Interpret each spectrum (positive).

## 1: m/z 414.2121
217.1224[36] C14H17O2+
227.1073[37] C15H15O2+
241.1231[46]
245.1176[41]
259.1330[61]
269.1172[41] C17H17O3+
273.1485[48] C17H21O3+
287.1279[62] C17H19O4+
301.1437[68] C18H21O4+
305.1386[54] C17H21O5+
319.1543[91] C18H23O5+
329.1382[43] C19H21O5+
333.1696[47] C19H25O5+
337.1649[41] C18H25O6+
347.1490[96] C19H23O6+
351.1804[38] C19H27O6+
361.1642[41] C20H25O6+
365.1217[36]
365.1600[92] C19H25O7+
379.1752[96] C20H27O7+
396.2904[100]
397.1857[44] C20H29O8+
-> Likely formula C20H28O8 ([M+NH4]+, ion C20H32NO8+). Elutes at 7.6 min.

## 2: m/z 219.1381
105.0700[9] C8H9+
117.0699[8] C9H9+
119.0856[10] C9H11+
131.0493[7] C9H7O+
131.0857[28] C10H11+
133.1013[30] C10H13+
135.1169[7] C10H15+
145.1013[23] C11H13+
157.1014[10] C12H13+
159.0443[57]
159.0806[28] C11H11O+
159.1170[42] C12H15+
161.0962[8] C11H13O+
173.0966[10] C12H13O+
173.1327[47] C13H17+
176.1199[8] C12H16O+•
177.0917[8] C11H13O2+
177.1275[50] C12H17O+
191.1068[13] C12H15O2+
191.1431[13] C13H19O+
201.1275[18] C14H17O+
219.1381[100] precursor
-> The ion is C14H19O2+. Elutes at 7.5 min.

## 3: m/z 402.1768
215.1077[49] C14H15O2+
229.1228[49] C15H17O2+
233.1177[47] C14H17O3+
247.0970[42]
247.1333[52] C15H19O3+
257.1178[50] C16H17O3+
261.1125[44] C15H17O4+
275.1282[75] C16H19O4+
279.1235[40] C15H19O5+
289.1439[66] C17H21O4+
293.1024[40] C15H17O6+
293.1389[49] C16H21O5+
303.1232[56] C17H19O5+
307.1180[44] C16H19O6+
307.1545[79] C17H23O5+
317.1393[62]
321.1339[43] C17H21O6+
321.1706[40]
335.1494[100]
353.1227[50] C17H21O8+
353.1604[99]
367.1761[89]
-> The ion is C18H28NO9+. Elutes at 7.4 min.

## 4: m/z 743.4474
91.0543[10] C7H7+
93.0700[9] C7H9+
95.0493[14] C6H7O+
105.0698[9] C8H9+
107.0857[29] C8H11+
109.0650[9] C7H9O+
109.1013[8] C8H13+
110.0965[18] C7H12N+
112.0758[12] C6H10NO+
115.0392[12] C5H7O3+
121.0648[7] C8H9O+
124.1123[27] C8H14N+
135.0805[80] C9H11O+
150.1280[9] C10H16N+
154.0866[7] C8H12NO2+
159.1170[7] C12H15+
172.0970[18] C8H14NO3+
173.0961[9] C12H13O+
258.1857[9] C17H24NO+
707.4291[13] C41H59N2O8+
725.4368[48] C41H61N2O9+
743.4491[100] precursor
-> Ion formula probably C41H63N2O10+. Elutes at 6.9 min.

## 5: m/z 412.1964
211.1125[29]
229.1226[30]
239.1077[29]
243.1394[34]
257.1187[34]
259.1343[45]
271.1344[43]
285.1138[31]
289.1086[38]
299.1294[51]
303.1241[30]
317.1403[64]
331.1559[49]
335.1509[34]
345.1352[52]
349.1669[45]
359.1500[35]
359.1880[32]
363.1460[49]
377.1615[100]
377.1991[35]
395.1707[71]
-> Likely formula C20H26O8 ([M+NH4]+, ion C20H30NO8+). Elutes at 6.8 min.

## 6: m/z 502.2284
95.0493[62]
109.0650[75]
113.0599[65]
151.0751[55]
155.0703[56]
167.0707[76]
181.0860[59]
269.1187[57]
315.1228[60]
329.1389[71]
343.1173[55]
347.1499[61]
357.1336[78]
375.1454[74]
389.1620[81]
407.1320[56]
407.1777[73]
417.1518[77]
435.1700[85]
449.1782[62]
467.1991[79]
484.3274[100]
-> Ion formula probably C23H36NO11+. Elutes at 6.6 min.

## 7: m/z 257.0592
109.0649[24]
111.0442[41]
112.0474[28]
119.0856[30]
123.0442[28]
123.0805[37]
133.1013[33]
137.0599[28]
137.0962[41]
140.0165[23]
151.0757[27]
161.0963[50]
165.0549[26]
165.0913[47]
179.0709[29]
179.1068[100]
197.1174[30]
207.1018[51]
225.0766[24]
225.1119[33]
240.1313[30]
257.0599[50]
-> Fragments with one fitting formula: 165.0913 C10H13O2+, 151.0757 C9H11O2+, 137.0962 C9H13O+, 137.0599 C8H9O2+, 133.1013 C10H13+, 123.0805 C8H11O+, 123.0442 C7H7O2+, 119.0856 C9H11+, 111.0442 C6H7O2+, 109.0649 C7H9O+. No confident formula. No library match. Elutes at 6.1 min.

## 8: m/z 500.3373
95.0493[14] C6H7O+
107.0858[15] C8H11+
109.0648[16] C7H9O+
119.0856[14] C9H11+
123.0806[13] C8H11O+
135.0806[14] C9H11O+
147.0805[14] C10H11O+
161.0964[12] C11H13O+
327.1237[13]
327.1606[15]
345.1341[13]
355.1555[14]
369.1713[12]
373.1258[13]
373.1667[13]
387.1858[13]
405.2013[14]
415.1789[12]
433.1953[20]
465.1740[13]
482.3274[31] C30H44NO4+
500.3389[100] precursor
-> Ion formula probably C30H46NO5+. Elutes at 7.4 min.

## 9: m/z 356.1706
222.1127[22] C12H16NO3+
233.1176[17] C14H17O3+
240.1751[46]
243.1020[15] C15H15O3+
254.1906[37]
261.1125[27] C15H17O4+
264.1238[15] C14H18NO4+
268.2062[19]
269.2141[30]
275.1283[16] C16H19O4+
279.1233[19] C15H19O5+
282.1342[17] C14H20NO5+
289.1076[17] C16H17O5+
293.1387[24] C16H21O5+
296.2012[100]
303.1594[26]
307.1179[23] C16H19O6+
321.1334[48] C17H21O6+
321.1703[30]
324.1449[77] C16H22NO6+
339.1439[34] C17H23O7+
339.1810[16]
-> The ion is C17H26NO7+. Elutes at 6.5 min.

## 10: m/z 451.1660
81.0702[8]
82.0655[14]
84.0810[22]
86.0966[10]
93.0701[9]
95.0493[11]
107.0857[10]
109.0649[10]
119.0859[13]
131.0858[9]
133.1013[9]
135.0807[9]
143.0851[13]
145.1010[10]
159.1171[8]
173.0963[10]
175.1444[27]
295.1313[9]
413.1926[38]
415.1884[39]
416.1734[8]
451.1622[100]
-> Losses from the precursor: HCl to 415.1884. Fragments with one fitting formula: 159.1171 C12H15+, 145.1010 C11H13+, 135.0807 C9H11O+, 133.1013 C10H13+, 131.0858 C10H11+, 119.0859 C9H11+, 109.0649 C7H9O+, 107.0857 C8H11+, 95.0493 C6H7O+, 93.0701 C7H9+, 86.0966 C5H12N+, 84.0810 C5H10N+, 82.0655 C5H8N+, 81.0702 C6H9+. Commonly read as 86.0966 (leucine or isoleucine immonium), 84.0810 (lysine or pipecolate immonium), though other structures fit. No confident formula. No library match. Elutes at 7.3 min.

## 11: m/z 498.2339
93.0700[58] C7H9+
95.0493[55] C6H7O+
107.0855[64] C8H11+
109.0650[61] C7H9O+
121.0649[51] C8H9O+
123.0806[58] C8H11O+
147.0804[51] C10H11O+
159.0807[50] C11H11O+
161.0964[57] C11H13O+
283.1338[52]
311.1284[56]
325.1436[57]
343.1550[53]
353.1389[55] C21H21O5+
371.1502[65] C21H23O6+
385.1657[79] C22H25O6+
389.1581[50]
403.1757[77] C22H27O7+
413.1520[53]
431.1661[93]
449.1823[66] C23H29O9+
463.1936[100]
-> The ion is C24H36NO10+. Elutes at 7.7 min.

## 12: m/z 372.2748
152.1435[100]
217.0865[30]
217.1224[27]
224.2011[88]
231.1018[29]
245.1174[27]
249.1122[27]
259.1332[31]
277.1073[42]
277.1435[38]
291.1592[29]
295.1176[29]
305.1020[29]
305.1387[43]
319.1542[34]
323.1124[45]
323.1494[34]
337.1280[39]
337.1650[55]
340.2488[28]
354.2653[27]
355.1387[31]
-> Likely formula C20H37NO5 ([M+H]+, ion C20H38NO5+). Much of the strong signal is not assigned to this ion. Elutes at 6.8 min.

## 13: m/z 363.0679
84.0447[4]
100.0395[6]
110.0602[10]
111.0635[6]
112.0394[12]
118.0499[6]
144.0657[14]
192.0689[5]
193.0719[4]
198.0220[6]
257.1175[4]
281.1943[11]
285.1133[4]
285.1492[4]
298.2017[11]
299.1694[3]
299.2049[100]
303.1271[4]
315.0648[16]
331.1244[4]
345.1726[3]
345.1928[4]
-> Losses from the precursor: CH4S to 315.0648. Fragments with one fitting formula: 144.0657 C6H10NO3+, 118.0499 C4H8NO3+, 112.0394 C5H6NO2+, 110.0602 C6H8NO+, 100.0395 C4H6NO2+. No confident formula. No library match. Elutes at 6.3 min.

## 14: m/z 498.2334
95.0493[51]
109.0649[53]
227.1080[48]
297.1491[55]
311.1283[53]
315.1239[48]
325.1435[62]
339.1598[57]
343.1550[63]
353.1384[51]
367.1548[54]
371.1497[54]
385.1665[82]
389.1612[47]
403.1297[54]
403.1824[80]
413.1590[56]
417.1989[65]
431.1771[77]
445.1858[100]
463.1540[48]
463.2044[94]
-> The ion is C24H36NO10+. Elutes at 6.6 min.

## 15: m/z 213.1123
79.0545[10] C6H7+
83.0858[12] C6H11+
93.0700[21] C7H9+
107.0856[42] C8H11+
109.1013[15] C8H13+
111.0441[13] C6H7O2+
119.0857[10] C9H11+
121.0649[15] C8H9O+
121.1013[26] C9H13+
125.0962[52] C8H13O+
135.0806[24] C9H11O+
135.1169[23] C10H15+
137.0962[14] C9H13O+
139.0755[16] C8H11O2+
149.1326[13]
153.0912[100] C9H13O2+
163.0756[11] C10H11O2+
163.1119[13]
177.1276[13]
181.0861[31] C10H13O3+
195.1382[24]
199.0966[13] C10H15O4+
-> Likely formula C11H16O4 ([M+H]+, ion C11H17O4+). Elutes at 7.4 min.

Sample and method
Instrument: Q Exactive
Study design: Environmental dissolved organic matter (DOM) samples were collected from coral reefs in Mo'orea, Polynesia in 2021, apparently in a diel sampling design.
Run details: material: DOM standard; run type: standard
Title: Moorea2021 Diel PearlJam Recharge
